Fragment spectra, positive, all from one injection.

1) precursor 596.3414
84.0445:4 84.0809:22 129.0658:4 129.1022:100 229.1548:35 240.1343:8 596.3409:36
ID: By mass alone: 129.1022 C6H13N2O+, 84.0809 C5H10N+. Commonly read as 84.0809 (lysine or pipecolate immonium), though other structures fit. No formula scored well. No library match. Observed at 98 s.

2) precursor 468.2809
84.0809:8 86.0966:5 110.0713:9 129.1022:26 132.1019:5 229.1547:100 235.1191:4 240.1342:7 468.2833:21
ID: Ion formula probably C22H38N5O6+. (p = 0.59). Observed at 100 s.
Fragment ions: 84.0809 C5H10N+ | 86.0966 C5H12N+ | 110.0713 C5H8N3+ | 129.1022 C6H13N2O+ | 132.1019 C6H14NO2+ | 229.1547 C11H21N2O3+ | 235.1191 C11H15N4O2+ | 240.1342 C11H18N3O3+ | 468.2833 C22H38N5O6+ precursor

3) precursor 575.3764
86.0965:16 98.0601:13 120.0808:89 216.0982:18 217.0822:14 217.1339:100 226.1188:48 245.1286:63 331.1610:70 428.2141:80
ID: Ion C26H51N6O8+, likely [2M+H]+ of C13H25N3O4; structure open. This ion alone may not settle the call. (p = 0.85). Observed at 104 s.
Fragment ions: 86.0965 C5H12N+ | 98.0601 C5H8NO+ | 120.0808 C8H10N+ | 216.0982 C8H14N3O4+ | 217.0822 C8H13N2O5+ | 217.1339 C13H17N2O+ | 226.1188 C10H16N3O3+ | 245.1286 C14H17N2O2+ | 331.1610 C13H23N4O6+ | 428.2141 C20H32N2O8+•

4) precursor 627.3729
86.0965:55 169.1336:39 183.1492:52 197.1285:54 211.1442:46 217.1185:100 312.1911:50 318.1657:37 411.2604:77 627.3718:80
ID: [M+H]+ of C29H50N6O9; a weak lead is CCC(C)C(NC(=O)C1CCCN1C(=O)C(N)C(C)C)C(=O)NC(C(=O)N1CCCC1C(=O)NC(C(=O)O)C(C)O)C(C)O or something close to it. (p = 0.52). Observed at 112 s.
Fragment ions: 86.0965 C5H12N+ | 169.1336 C9H17N2O+ | 183.1492 C10H19N2O+ | 197.1285 C10H17N2O2+ | 211.1442 C11H19N2O2+ | 217.1185 C9H17N2O4+ | 312.1911 C15H26N3O4+ | 318.1657 C13H24N3O6+ | 627.3718 C29H51N6O9+ precursor
Candidates for C29H50N6O9 [M+H]+, with the chance of each: CCC(C)C(NC(=O)C1CCCN1C(=O)C(N)C(C)C)C(=O)NC(C(=O)N1CCCC1C(=O)NC(C(=O)O)C(C)O)C(C)O (0.26) | CC(C)CC(NC(=O)C1CCCN1C(=O)C(N)C(C)C)C(=O)NC(C(=O)N1CCCC1C(=O)NC(C(=O)O)C(C)O)C(C)O (in silico) (0.06) | other (0.68)

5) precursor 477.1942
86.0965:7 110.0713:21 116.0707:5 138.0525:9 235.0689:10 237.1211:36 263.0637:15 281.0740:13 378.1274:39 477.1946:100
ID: Ion C20H30N4NaO8+, likely [M+Na]+ of C20H30N4O8; structure open. (p = 0.83). Observed at 102 s.
Fragment ions: 86.0965 C5H12N+ | 110.0713 C5H8N3+ | 116.0707 C5H10NO2+ | 138.0525 C5H9NNaO2+ | 235.0689 C9H12N2NaO4+ | 237.1211 C10H18N2NaO3+ | 263.0637 C10H12N2NaO5+ | 281.0740 C10H14N2NaO6+ | 378.1274 C15H21N3NaO7+ | 477.1946 C20H30N4NaO8+ precursor
Candidates for C20H30N4O8 [M+Na]+, with the chance of each: CC(C)C(NC(=O)C1CCCN1C(=O)C(CCC(=O)O)NC(=O)C1CCC(=O)N1)C(=O)O (in silico) (0.13) | other (0.87)

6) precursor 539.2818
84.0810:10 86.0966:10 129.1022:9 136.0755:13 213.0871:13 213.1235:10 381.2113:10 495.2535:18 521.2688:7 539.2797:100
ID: By mass alone: 136.0755 C8H10NO+, 129.1022 C6H13N2O+, 86.0966 C5H12N+, 84.0810 C5H10N+. Commonly read as 136.0755 (tyrosine immonium), 86.0966 (leucine or isoleucine immonium), 84.0810 (lysine or pipecolate immonium), though other structures fit. No formula scored well. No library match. Observed at 110 s.

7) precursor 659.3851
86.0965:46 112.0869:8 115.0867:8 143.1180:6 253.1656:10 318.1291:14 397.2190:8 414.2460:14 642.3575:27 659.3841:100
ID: By mass alone: 143.1180 C7H15N2O+, 115.0867 C5H11N2O+, 112.0869 C5H10N3+, 86.0965 C5H12N+. Commonly read as 86.0965 (leucine or isoleucine immonium), though other structures fit. No formula scored well. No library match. Observed at 105 s.

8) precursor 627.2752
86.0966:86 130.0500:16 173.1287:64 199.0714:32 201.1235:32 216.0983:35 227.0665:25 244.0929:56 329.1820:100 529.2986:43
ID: Precursor loses H3PO4 to 529.2986. By mass alone: 173.1287 C8H17N2O2+, 130.0500 C5H8NO3+, 86.0966 C5H12N+. Commonly read as 86.0966 (leucine or isoleucine immonium), though other structures fit. No formula scored well. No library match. Observed at 115 s.

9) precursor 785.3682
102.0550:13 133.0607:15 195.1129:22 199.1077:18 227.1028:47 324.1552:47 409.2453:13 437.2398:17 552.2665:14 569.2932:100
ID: Ion C33H53N8O14+, likely [M+H]+ of C33H52N8O14; structure open. (p = 0.81). Observed at 106 s.
Fragment ions: 102.0550 C4H8NO2+ | 133.0607 C4H9N2O3+ | 195.1129 C10H15N2O2+ | 199.1077 C9H15N2O3+ | 227.1028 C10H15N2O4+ | 324.1552 C15H22N3O5+

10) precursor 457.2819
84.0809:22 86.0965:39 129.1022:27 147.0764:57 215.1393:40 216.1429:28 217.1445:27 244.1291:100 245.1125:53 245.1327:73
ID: By mass alone: 147.0764 C5H11N2O3+, 129.1022 C6H13N2O+, 86.0965 C5H12N+, 84.0809 C5H10N+. Commonly read as 86.0965 (leucine or isoleucine immonium), 84.0809 (lysine or pipecolate immonium), though other structures fit. No formula scored well. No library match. Observed at 99 s.

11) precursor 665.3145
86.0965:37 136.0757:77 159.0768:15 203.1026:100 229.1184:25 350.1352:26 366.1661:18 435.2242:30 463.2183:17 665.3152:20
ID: Ion C30H45N6O11+, likely [M+H]+ of C30H44N6O11; structure open. (p = 0.75). Observed at 108 s.
Fragment ions: 86.0965 C5H12N+ | 136.0757 C8H10NO+ | 159.0768 C6H11N2O3+ | 203.1026 C8H15N2O4+ | 229.1184 C10H17N2O4+ | 350.1352 C16H20N3O6+ | 366.1661 C17H24N3O6+ | 665.3152 C30H45N6O11+ precursor

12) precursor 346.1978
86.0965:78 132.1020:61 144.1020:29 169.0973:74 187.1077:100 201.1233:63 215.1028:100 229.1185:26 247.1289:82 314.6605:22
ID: Ion C15H28N3O6+, likely [M+H]+ of C15H27N3O6; structure open. (p = 0.96). Observed at 112 s.
Fragment ions: 86.0965 C5H12N+ | 132.1020 C6H14NO2+ | 144.1020 C7H14NO2+ | 169.0973 C8H13N2O2+ | 187.1077 C8H15N2O3+ | 201.1233 C9H17N2O3+ | 215.1028 C9H15N2O4+ | 229.1185 C10H17N2O4+ | 247.1289 C10H19N2O5+
Candidates for C15H27N3O6 [M+H]+, with the chance of each: Val-Asp-Leu, CC(C)CC(NC(=O)C(CC(=O)O)NC(=O)C(N)C(C)C)C(=O)O (0.11) | other (0.89)

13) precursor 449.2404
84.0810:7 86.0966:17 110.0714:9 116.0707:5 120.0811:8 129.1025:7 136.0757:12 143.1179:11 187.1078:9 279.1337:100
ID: Ion formula probably C22H33N4O6+. (p = 0.58). Observed at 111 s.
Fragment ions: 84.0810 C5H10N+ | 86.0966 C5H12N+ | 110.0714 C5H8N3+ | 116.0707 C5H10NO2+ | 120.0811 C8H10N+ | 129.1025 C6H13N2O+ | 136.0757 C8H10NO+ | 143.1179 C7H15N2O+ | 187.1078 C8H15N2O3+ | 279.1337 C14H19N2O4+

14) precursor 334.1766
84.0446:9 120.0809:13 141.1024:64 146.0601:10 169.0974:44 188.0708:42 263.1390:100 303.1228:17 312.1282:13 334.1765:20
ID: [M+H]+ of C17H23N3O4; probably Ala-Pro-Phe, CC(N)C(=O)N1CCCC1C(=O)NC(Cc1ccccc1)C(=O)O or a near isomer. (p = 0.71). Observed at 115 s.
Fragment ions: 84.0446 C4H6NO+ | 120.0809 C8H10N+ | 141.1024 C7H13N2O+ | 146.0601 C9H8NO+ | 169.0974 C8H13N2O2+ | 188.0708 C11H10NO2+ | 263.1390 C14H19N2O3+ | 334.1765 C17H24N3O4+ precursor
Candidates for C17H23N3O4 [M+H]+, with the chance of each: Ala-Pro-Phe, CC(N)C(=O)N1CCCC1C(=O)NC(Cc1ccccc1)C(=O)O (0.71) | other (0.29)

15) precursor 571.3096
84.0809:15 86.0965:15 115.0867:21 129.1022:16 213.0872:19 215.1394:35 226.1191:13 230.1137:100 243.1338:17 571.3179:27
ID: [M+H]+ of C25H42N6O9; a weak lead is CCC(C)C(NC(=O)C(N)CCC(=O)O)C(=O)NC(C(=O)N1CCCC1C(=O)NC(CC(N)=O)C(=O)O)C(C)C or something close to it. (p = 0.52). Observed at 112 s.
Fragment ions: 84.0809 C5H10N+ | 86.0965 C5H12N+ | 115.0867 C5H11N2O+ | 129.1022 C6H13N2O+ | 213.0872 C9H13N2O4+ | 215.1394 C10H19N2O3+ | 226.1191 C10H16N3O3+ | 230.1137 C9H16N3O4+ | 243.1338 C11H19N2O4+
Candidates for C25H42N6O9 [M+H]+, with the chance of each: CCC(C)C(NC(=O)C(N)CCC(=O)O)C(=O)NC(C(=O)N1CCCC1C(=O)NC(CC(N)=O)C(=O)O)C(C)C (0.28) | other (0.72)

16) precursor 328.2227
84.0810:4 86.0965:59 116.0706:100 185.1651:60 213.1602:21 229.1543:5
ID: [M+H]+ of C16H29N3O4; a weak lead is Leu-Val-Pro, CC(C)CC(N)C(=O)NC(C(=O)N1CCCC1C(=O)O)C(C)C or something close to it. (p = 0.52). Observed at 104 s.
Fragment ions: 84.0810 C5H10N+ | 86.0965 C5H12N+ | 116.0706 C5H10NO2+ | 185.1651 C10H21N2O+ | 213.1602 C11H21N2O2+ | 229.1543 C11H21N2O3+
Candidates for C16H29N3O4 [M+H]+, with the chance of each: Ile-Val-Pro, CCC(C)C(N)C(=O)NC(C(=O)N1CCCC1C(=O)O)C(C)C (0.10) | Val-Ile-Pro, CCC(C)C(NC(=O)C(N)C(C)C)C(=O)N1CCCC1C(=O)O (0.08) | Leu-Val-Pro, CC(C)CC(N)C(=O)NC(C(=O)N1CCCC1C(=O)O)C(C)C (0.06) | Val-Leu-Pro, CC(C)CC(NC(=O)C(N)C(C)C)C(=O)N1CCCC1C(=O)O (0.04) | other (0.72)

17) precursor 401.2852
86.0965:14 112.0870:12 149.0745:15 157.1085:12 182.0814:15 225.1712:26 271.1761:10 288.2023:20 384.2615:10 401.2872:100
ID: By mass alone: 157.1085 C6H13N4O+, 112.0870 C5H10N3+, 86.0965 C5H12N+. Commonly read as 86.0965 (leucine or isoleucine immonium), though other structures fit. No formula scored well. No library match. Observed at 100 s.

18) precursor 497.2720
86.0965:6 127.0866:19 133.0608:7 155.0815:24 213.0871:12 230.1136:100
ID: [M+H]+ of C22H36N6O7; a weak lead is CCC(C)C(NC(=O)C1CCCN1C(=O)CN)C(=O)N1CCCC1C(=O)NC(CC(N)=O)C(=O)O or something close to it. (p = 0.52). Observed at 99 s.
Fragment ions: 86.0965 C5H12N+ | 127.0866 C6H11N2O+ | 133.0608 C4H9N2O3+ | 155.0815 C7H11N2O2+ | 213.0871 C9H13N2O4+ | 230.1136 C9H16N3O4+
Candidates for C22H36N6O7 [M+H]+, with the chance of each: CCC(C)C(NC(=O)C1CCCN1C(=O)CN)C(=O)N1CCCC1C(=O)NC(CC(N)=O)C(=O)O (0.30) | CC(C)CC(NC(=O)C1CCCN1C(=O)CN)C(=O)N1CCCC1C(=O)NC(CC(N)=O)C(=O)O (in silico) (0.10) | other (0.60)

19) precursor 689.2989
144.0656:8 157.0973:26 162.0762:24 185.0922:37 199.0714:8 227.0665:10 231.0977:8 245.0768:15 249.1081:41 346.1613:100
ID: By mass alone: 162.0762 C6H12NO4+, 157.0973 C7H13N2O2+, 144.0656 C6H10NO3+. No formula scored well. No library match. Observed at 105 s.

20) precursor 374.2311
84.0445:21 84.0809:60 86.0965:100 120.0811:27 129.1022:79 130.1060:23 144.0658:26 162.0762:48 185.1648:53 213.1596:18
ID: By mass alone: 162.0762 C6H12NO4+, 144.0658 C6H10NO3+, 129.1022 C6H13N2O+, 120.0811 C8H10N+, 86.0965 C5H12N+, 84.0809 C5H10N+, 84.0445 C4H6NO+. Commonly read as 120.0811 (phenylalanine immonium), 86.0965 (leucine or isoleucine immonium), 84.0809 (lysine or pipecolate immonium), though other structures fit. No formula scored well. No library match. Observed at 109 s.

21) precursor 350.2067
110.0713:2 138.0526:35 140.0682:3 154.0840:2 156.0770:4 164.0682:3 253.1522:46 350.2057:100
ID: Ion C16H29N3NaO4+, likely [M+Na]+ of C16H29N3O4; structure open. Likely class: Carboxylic acids and derivatives. (p = 0.99). Observed at 99 s.
Fragment ions: 110.0713 C5H8N3+ | 138.0526 C5H9NNaO2+ | 140.0682 C5H11NNaO2+ | 154.0840 C6H13NNaO2+ | 156.0770 C6H10N3O2+ | 164.0682 C7H11NNaO2+ | 253.1522 C11H22N2NaO3+ | 350.2057 C16H29N3NaO4+ precursor
Candidates for C16H29N3O4 [M+Na]+, with the chance of each: Val-Leu-Pro, CC(C)CC(NC(=O)C(N)C(C)C)C(=O)N1CCCC1C(=O)O (0.22) | Val-Ile-Pro, CCC(C)C(NC(=O)C(N)C(C)C)C(=O)N1CCCC1C(=O)O (0.14) | other (0.64)

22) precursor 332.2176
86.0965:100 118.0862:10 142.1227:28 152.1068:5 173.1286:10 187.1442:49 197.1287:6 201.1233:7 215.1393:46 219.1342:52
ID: [M+H]+ of C15H29N3O5; a weak lead is Ile-Thr-Val, CCC(C)C(N)C(=O)NC(C(=O)NC(C(=O)O)C(C)C)C(C)O or something close to it. (p = 0.52). Observed at 110 s.
Fragment ions: 86.0965 C5H12N+ | 118.0862 C5H12NO2+ | 142.1227 C8H16NO+ | 152.1068 C9H14NO+ | 173.1286 C8H17N2O2+ | 187.1442 C9H19N2O2+ | 197.1287 C10H17N2O2+ | 201.1233 C9H17N2O3+ | 215.1393 C10H19N2O3+ | 219.1342 C9H19N2O4+
Candidates for C15H29N3O5 [M+H]+, with the chance of each: Ile-Thr-Val, CCC(C)C(N)C(=O)NC(C(=O)NC(C(=O)O)C(C)C)C(C)O (0.41) | Leu-Thr-Val, CC(C)CC(N)C(=O)NC(C(=O)NC(C(=O)O)C(C)C)C(C)O (0.07) | other (0.52)

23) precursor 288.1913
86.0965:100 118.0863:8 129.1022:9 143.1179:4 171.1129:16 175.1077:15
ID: [M+H]+ of C13H25N3O4; a weak lead is Ile-Gly-Val, CCC(C)C(N)C(=O)NCC(=O)NC(C(=O)O)C(C)C or something close to it. (p = 0.57). Observed at 104 s.
Fragment ions: 86.0965 C5H12N+ | 118.0863 C5H12NO2+ | 129.1022 C6H13N2O+ | 143.1179 C7H15N2O+ | 171.1129 C8H15N2O2+ | 175.1077 C7H15N2O3+
Candidates for C13H25N3O4 [M+H]+, with the chance of each: Ile-Gly-Val, CCC(C)C(N)C(=O)NCC(=O)NC(C(=O)O)C(C)C (0.57) | Leu-Gly-Val, CC(C)CC(N)C(=O)NCC(=O)NC(C(=O)O)C(C)C (0.06) | other (0.37)

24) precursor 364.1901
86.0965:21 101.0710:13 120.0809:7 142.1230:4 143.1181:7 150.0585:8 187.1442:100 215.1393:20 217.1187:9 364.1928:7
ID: [M+H]+ of C15H29N3O5S; a weak lead is Leu-Thr-Met, CSCCC(NC(=O)C(NC(=O)C(N)CC(C)C)C(C)O)C(=O)O or something close to it. (p = 0.51). Observed at 107 s.
Fragment ions: 86.0965 C5H12N+ | 101.0710 C4H9N2O+ | 120.0809 C8H10N+ | 142.1230 C8H16NO+ | 143.1181 C7H15N2O+ | 150.0585 C5H12NO2S+ | 187.1442 C9H19N2O2+ | 215.1393 C10H19N2O3+ | 217.1187 C9H17N2O4+ | 364.1928 C15H30N3O5S+ precursor

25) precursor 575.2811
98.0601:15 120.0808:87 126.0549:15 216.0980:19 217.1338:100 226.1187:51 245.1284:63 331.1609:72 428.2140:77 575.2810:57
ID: [M+H]+ of C27H38N6O8; probably NC(=O)CCC(NC(=O)C1CCCN1C(=O)C1CCCN1C(=O)C(N)Cc1ccccc1)C(=O)NC(CO)C(=O)O or a near isomer. (p = 0.78). Observed at 107 s.
Fragment ions: 98.0601 C5H8NO+ | 120.0808 C8H10N+ | 126.0549 C6H8NO2+ | 216.0980 C8H14N3O4+ | 217.1338 C13H17N2O+ | 226.1187 C10H16N3O3+ | 245.1284 C14H17N2O2+ | 331.1609 C13H23N4O6+ | 428.2140 C18H30N5O7+ | 575.2810 C27H39N6O8+ precursor
Candidates for C27H38N6O8 [M+H]+, with the chance of each: NC(=O)CCC(NC(=O)C1CCCN1C(=O)C1CCCN1C(=O)C(N)Cc1ccccc1)C(=O)NC(CO)C(=O)O (0.78) | other (0.22)

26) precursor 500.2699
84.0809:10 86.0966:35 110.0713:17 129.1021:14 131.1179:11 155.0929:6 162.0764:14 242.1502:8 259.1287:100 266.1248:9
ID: By mass alone: 162.0764 C6H12NO4+, 155.0929 C6H11N4O+, 131.1179 C6H15N2O+, 129.1021 C6H13N2O+, 110.0713 C5H8N3+, 86.0966 C5H12N+, 84.0809 C5H10N+. Commonly read as 110.0713 (histidine immonium), 86.0966 (leucine or isoleucine immonium), though other structures fit. No formula scored well. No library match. Observed at 103 s.

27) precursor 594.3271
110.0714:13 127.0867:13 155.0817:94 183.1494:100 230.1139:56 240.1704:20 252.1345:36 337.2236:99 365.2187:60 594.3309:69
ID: By mass alone: 155.0817 C7H11N2O2+, 127.0867 C6H11N2O+, 110.0714 C5H8N3+. No formula scored well. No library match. Observed at 114 s.

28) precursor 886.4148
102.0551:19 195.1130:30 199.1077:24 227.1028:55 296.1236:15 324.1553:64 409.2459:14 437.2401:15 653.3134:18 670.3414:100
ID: By mass alone: 102.0551 C4H8NO2+. No formula scored well. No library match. Observed at 115 s.

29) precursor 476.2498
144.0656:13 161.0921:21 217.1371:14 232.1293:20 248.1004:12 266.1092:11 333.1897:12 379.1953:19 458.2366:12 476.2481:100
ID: By mass alone: 161.0921 C6H13N2O3+, 144.0656 C6H10NO3+. No formula scored well. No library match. Observed at 109 s.

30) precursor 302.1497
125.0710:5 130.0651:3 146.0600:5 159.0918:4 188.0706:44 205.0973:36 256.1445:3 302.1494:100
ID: [M+H]+ of C16H19N3O3; a weak lead is prolyltryptophan, O=C(O)C(Cc1c[nH]c2ccccc12)NC(=O)C1CCCN1 or something close to it. Likely class: Carboxylic acids and derivatives. (p = 0.70). Observed at 109 s.
Fragment ions: 125.0710 C6H9N2O+ | 130.0651 C9H8N+ | 146.0600 C9H8NO+ | 159.0918 C10H11N2+ | 188.0706 C11H10NO2+ | 205.0973 C11H13N2O2+ | 256.1445 C15H18N3O+ | 302.1494 C16H20N3O3+ precursor
Candidates for C16H19N3O3 [M+H]+, with the chance of each: prolyltryptophan, O=C(O)C(Cc1c[nH]c2ccccc12)NC(=O)C1CCCN1 (0.70) | other (0.30)

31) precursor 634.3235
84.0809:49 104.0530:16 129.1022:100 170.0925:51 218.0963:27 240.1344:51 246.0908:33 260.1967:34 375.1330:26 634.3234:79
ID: Formula candidates: C34H44N5O7+ (92% of fragment height). Top candidate: [M+H]+ of C34H43N5O7. Assuming C34H44N5O7+: fragment formulas: 260.1967 C12H26N3O3+, 246.0908 C17H12NO+, 240.1344 C11H18N3O3+, 218.0963 C16H12N+, 170.0925 C7H12N3O2+, 129.1022 C6H13N2O+, 84.0809 C5H10N+. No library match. Observed at 101 s.

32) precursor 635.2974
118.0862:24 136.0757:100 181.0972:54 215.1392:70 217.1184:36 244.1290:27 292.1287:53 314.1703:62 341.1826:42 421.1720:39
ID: By mass alone: 136.0757 C8H10NO+, 118.0862 C5H12NO2+. Commonly read as 136.0757 (tyrosine immonium), though other structures fit. No formula scored well. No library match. Observed at 108 s.

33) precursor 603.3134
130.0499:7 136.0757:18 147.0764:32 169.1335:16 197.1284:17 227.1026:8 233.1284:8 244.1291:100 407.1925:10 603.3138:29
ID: [M+H]+ of C29H42N6O8; probably CC(C)C(N)C(=O)N1CCCC1C(=O)NC(Cc1ccc(O)cc1)C(=O)N1CCCC1C(=O)NC(CCC(N)=O)C(=O)O or a near isomer. (p = 0.78). Observed at 105 s.
Fragment ions: 130.0499 C5H8NO3+ | 136.0757 C8H10NO+ | 147.0764 C5H11N2O3+ | 169.1335 C9H17N2O+ | 197.1284 C10H17N2O2+ | 227.1026 C10H15N2O4+ | 233.1284 C13H17N2O2+ | 244.1291 C10H18N3O4+ | 407.1925 C19H27N4O6+ | 603.3138 C29H43N6O8+ precursor
Candidates for C29H42N6O8 [M+H]+, with the chance of each: CC(C)C(N)C(=O)N1CCCC1C(=O)NC(Cc1ccc(O)cc1)C(=O)N1CCCC1C(=O)NC(CCC(N)=O)C(=O)O (0.78) | other (0.22)

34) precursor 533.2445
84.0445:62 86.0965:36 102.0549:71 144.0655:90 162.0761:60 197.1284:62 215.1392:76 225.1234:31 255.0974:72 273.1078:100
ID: By mass alone: 162.0761 C6H12NO4+, 144.0655 C6H10NO3+, 102.0549 C4H8NO2+, 86.0965 C5H12N+, 84.0445 C4H6NO+. Commonly read as 86.0965 (leucine or isoleucine immonium), 84.0445 (glutamate or glutamine fragment), though other structures fit. Formula candidates: C22H37N4O11+ (100% of fragment height). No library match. Observed at 105 s.

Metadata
Organism: Bacillus subtilis
Instrument: Q-Exactive
Genotype: wild type
Project: SystemWide MS course MZmine-GNPS tutorial Test Data
Tags: Metabolomics, MZmine, GNPS, test data
